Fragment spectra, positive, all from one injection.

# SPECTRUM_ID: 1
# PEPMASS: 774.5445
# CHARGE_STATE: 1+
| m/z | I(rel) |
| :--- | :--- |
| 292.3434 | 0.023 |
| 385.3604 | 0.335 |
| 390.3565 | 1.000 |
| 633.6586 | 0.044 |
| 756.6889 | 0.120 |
Probably PE 40:6, C45H78NO8P, as [M+H-H2O]+. This scan alone may not settle the call. Elutes at 3311 s.
Peaks:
  390.3565 C22H48NO4+

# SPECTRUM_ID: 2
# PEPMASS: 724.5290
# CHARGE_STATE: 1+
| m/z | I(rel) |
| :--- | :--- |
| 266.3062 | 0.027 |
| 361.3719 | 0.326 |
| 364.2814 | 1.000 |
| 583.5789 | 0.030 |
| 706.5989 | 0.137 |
Composition C41H75NO7P+; not identified further. This scan alone may not settle the call. Elutes at 3330 s.

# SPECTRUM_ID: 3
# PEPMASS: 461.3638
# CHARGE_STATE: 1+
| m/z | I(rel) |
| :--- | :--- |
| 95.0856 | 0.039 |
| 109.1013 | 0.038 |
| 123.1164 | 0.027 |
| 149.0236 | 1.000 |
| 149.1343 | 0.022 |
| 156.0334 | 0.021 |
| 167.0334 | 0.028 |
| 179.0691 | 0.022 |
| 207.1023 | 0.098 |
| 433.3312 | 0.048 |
Tentatively 1-O-decyl 2-O-(9-methyldecyl) benzene-1,2-dicarboxylate, CCCCCCCCCCOC(=O)c1ccccc1C(=O)OCCCCCCCCC(C)C or a related isomer (C29H48O4, [M+H]+). Class: Benzene and substituted derivatives. Elutes at 3138 s.
Candidates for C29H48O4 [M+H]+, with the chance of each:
  1-O-decyl 2-O-undecyl benzene-1,2-dicarboxylate, CCCCCCCCCCCOC(=O)c1ccccc1C(=O)OCCCCCCCCCC 0.25
  CCCCCCCCCCCCCCOC(=O)c1ccccc1C(=O)OC(C(C)C)C(C)C 0.04
  2-O-heptan-2-yl 1-O-tetradecyl benzene-1,2-dicarboxylate, CCCCCCCCCCCCCCOC(=O)c1ccccc1C(=O)OC(C)CCCCC 0.03
  1-O-decyl 2-O-(9-methyldecyl) benzene-1,2-dicarboxylate, CCCCCCCCCCOC(=O)c1ccccc1C(=O)OCCCCCCCCC(C)C 0.03
  something else 0.65
Peaks:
  149.0236 C8H5O3+
  207.1023 C12H15O3+
  433.3312 C27H45O4+

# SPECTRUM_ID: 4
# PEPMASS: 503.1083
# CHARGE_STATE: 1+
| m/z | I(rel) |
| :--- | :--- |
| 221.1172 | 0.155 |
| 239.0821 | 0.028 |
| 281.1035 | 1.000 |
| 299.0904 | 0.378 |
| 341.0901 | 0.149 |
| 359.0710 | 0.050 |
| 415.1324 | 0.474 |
Reads as siloxane background ion. This scan alone may not settle the call. Elutes at 3318 s.

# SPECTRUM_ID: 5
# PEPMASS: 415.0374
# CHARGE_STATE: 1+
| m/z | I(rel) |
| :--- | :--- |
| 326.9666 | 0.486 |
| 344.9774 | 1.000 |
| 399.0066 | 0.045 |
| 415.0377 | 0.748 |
Reads as inorganic or metal-containing ion. Elutes at 3315 s.

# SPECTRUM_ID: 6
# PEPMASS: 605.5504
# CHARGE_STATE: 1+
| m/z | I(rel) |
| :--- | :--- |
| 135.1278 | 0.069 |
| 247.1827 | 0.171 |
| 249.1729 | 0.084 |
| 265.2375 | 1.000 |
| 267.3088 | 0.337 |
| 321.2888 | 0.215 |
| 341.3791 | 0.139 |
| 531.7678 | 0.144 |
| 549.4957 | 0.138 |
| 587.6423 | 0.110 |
Composition C39H73O4+; not identified further. This scan alone may not settle the call. Much of the strong signal is not assigned to this ion. Elutes at 3196 s.

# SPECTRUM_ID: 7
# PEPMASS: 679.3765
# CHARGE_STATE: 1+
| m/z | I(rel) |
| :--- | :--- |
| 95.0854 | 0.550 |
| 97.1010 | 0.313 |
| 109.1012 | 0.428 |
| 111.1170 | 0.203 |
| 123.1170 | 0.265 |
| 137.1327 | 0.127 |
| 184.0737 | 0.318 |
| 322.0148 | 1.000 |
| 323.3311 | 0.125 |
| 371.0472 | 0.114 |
Small ions: 137.1327 C10H17+, 123.1170 C9H15+, 111.1170 C8H15+, 109.1012 C8H13+, 97.1010 C7H13+, 95.0854 C7H11+. No confident formula. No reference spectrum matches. Elutes at 3316 s.

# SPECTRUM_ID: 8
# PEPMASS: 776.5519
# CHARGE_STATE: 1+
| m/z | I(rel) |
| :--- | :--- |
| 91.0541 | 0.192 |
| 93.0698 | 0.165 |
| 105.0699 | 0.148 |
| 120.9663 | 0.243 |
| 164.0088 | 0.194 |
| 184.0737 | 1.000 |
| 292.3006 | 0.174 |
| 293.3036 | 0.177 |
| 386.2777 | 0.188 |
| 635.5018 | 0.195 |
Small ions: 105.0699 C8H9+, 93.0698 C7H9+, 91.0541 C7H7+. Possible markers: 91.0541 (benzyl or tropylium). No confident formula. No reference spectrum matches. Elutes at 3333 s.

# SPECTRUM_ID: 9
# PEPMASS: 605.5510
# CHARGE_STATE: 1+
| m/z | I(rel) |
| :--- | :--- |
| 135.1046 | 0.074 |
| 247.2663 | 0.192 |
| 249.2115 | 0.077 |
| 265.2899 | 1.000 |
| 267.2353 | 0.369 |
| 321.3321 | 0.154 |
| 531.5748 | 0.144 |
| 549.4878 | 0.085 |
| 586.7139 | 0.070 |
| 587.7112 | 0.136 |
Tentative composition C39H73O4+. Elutes at 3264 s.
Candidates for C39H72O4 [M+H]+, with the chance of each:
  9-[(9Z,12Z)-heptadeca-9,12-dienoyl]oxydocosanoic acid, CCCCC=CCC=CCCCCCCCC(=O)OC(CCCCCCCCCCCCC)CCCCCCCC(=O)O 0.14
  something else 0.86
Peaks:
  265.2899 C19H37+
  549.4878 C35H65O4+

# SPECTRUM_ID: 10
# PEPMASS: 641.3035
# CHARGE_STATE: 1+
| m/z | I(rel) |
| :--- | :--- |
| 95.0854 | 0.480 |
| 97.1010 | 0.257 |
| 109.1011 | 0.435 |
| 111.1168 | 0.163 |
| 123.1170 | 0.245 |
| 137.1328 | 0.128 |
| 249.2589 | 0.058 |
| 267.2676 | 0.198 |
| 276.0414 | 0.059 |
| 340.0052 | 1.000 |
Small ions: 137.1328 C10H17+, 123.1170 C9H15+, 111.1168 C8H15+, 109.1011 C8H13+, 97.1010 C7H13+, 95.0854 C7H11+. No confident formula. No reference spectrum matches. Elutes at 3156 s.

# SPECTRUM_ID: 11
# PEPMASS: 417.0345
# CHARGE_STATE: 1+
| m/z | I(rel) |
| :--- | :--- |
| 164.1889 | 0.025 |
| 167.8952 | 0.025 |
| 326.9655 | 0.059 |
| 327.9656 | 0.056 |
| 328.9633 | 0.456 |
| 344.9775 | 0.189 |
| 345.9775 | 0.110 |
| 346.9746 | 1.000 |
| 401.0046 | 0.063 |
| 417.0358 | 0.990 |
Reads as inorganic or metal-containing ion. Elutes at 3320 s.

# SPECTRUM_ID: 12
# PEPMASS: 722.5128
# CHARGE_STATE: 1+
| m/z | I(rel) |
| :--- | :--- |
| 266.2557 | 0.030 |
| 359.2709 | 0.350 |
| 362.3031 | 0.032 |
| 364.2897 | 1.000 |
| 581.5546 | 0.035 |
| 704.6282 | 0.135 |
A weak lead: PE 36:4, C41H74NO8P, [M+H-H2O]+. Elutes at 3210 s.
Peaks:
  359.2709 C20H40O3P+

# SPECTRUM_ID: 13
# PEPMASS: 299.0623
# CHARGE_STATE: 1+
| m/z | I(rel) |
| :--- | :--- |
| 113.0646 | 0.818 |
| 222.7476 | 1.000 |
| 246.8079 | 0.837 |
Tentative composition C12H16N2O3PS+. This scan alone may not settle the call. Elutes at 3323 s.

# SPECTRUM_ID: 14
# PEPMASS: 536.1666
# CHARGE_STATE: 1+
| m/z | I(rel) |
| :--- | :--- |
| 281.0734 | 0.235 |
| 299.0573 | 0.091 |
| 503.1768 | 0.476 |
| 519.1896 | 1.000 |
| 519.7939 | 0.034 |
Reads as siloxane background ion. This scan alone may not settle the call. Elutes at 3315 s.

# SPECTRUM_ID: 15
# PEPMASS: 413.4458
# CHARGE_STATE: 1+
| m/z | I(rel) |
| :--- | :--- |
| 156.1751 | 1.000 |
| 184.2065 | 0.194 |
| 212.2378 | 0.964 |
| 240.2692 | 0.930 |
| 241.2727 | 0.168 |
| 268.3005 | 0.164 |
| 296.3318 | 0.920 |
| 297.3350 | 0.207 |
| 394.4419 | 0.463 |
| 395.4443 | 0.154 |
Small ions: 156.1751 C10H22N+. Candidate ion formulas, none certain: C26H57N2O+ (score 0.21, explains 68%). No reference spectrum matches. Elutes at 3255 s.

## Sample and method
Organism or sample type: Homo sapiens
Acquired on: LTQ Orbitrap Velos
Method: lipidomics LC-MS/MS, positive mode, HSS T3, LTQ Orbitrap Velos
Time: 12 h
Treatment: mock infection (no virus)
Material: primary lung fibroblasts
Title: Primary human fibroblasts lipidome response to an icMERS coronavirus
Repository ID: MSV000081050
